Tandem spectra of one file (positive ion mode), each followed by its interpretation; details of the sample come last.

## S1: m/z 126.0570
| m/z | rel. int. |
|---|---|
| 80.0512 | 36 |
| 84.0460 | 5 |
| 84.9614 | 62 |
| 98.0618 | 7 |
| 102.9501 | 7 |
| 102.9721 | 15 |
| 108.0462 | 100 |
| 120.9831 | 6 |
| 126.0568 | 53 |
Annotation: Precursor loses H2O to 108.0462, CH2O2 to 80.0512. No formula scored well. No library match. RT 17.2 min.

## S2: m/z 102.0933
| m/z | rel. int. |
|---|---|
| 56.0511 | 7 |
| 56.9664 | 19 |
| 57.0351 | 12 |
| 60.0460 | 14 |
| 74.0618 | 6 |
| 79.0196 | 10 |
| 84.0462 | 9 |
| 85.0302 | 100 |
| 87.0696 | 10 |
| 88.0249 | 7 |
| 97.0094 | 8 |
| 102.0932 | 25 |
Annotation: Precursor loses C3H6 to 60.0460, C2H7N to 57.0351. No formula scored well. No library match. RT 17.2 min.

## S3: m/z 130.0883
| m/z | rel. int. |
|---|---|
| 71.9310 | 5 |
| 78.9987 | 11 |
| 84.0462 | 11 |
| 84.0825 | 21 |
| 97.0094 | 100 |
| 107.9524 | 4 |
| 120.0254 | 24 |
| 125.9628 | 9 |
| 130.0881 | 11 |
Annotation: Precursor loses CH2O2 to 84.0825, C2H6O to 84.0462. No formula scored well. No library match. RT 17.2 min.

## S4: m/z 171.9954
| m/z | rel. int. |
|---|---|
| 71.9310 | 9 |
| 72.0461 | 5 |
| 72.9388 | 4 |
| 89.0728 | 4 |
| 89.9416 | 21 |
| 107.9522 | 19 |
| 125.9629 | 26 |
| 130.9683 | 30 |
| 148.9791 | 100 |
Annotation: Likely inorganic or metal-containing ion. RT 17.2 min.

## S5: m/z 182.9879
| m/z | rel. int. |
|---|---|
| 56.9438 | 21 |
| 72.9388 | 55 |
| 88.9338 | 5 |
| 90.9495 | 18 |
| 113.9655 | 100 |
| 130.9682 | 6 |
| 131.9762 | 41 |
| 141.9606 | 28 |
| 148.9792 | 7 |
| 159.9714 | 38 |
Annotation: Likely inorganic or metal-containing ion. RT 17.3 min.

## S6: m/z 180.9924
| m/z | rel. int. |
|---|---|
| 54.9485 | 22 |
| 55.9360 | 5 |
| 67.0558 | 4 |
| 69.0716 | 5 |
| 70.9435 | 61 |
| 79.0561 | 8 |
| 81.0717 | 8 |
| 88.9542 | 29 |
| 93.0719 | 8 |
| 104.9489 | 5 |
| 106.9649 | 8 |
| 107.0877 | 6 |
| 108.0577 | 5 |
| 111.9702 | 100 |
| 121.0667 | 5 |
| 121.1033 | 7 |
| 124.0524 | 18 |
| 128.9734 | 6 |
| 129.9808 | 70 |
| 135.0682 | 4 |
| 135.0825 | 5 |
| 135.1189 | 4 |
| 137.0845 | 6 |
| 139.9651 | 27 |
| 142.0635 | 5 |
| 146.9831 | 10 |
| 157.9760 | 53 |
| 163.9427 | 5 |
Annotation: Likely inorganic or metal-containing ion. RT 17.2 min.

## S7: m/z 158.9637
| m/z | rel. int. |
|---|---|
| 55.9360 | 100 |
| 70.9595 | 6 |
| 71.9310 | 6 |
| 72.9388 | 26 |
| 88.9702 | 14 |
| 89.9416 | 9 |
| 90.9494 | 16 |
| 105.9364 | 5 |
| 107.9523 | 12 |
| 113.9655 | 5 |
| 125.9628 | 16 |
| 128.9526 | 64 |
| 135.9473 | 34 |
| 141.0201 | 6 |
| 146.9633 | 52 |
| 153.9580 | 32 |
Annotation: Likely inorganic or metal-containing ion. RT 17.2 min.

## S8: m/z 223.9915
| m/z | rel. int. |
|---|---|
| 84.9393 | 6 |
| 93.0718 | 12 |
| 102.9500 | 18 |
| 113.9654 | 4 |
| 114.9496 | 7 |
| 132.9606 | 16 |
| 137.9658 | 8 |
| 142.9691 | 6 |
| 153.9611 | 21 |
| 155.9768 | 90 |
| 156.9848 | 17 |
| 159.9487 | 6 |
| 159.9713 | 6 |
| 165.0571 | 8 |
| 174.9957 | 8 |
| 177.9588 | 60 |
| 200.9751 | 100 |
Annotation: Likely inorganic or metal-containing ion. RT 17.2 min.

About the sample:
Organism or sample type: Homo sapiens
Study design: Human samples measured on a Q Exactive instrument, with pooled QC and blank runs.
Sample metadata: method: Q Exactive
Dataset: data grenoble-08-06-2020-blabla
Accession: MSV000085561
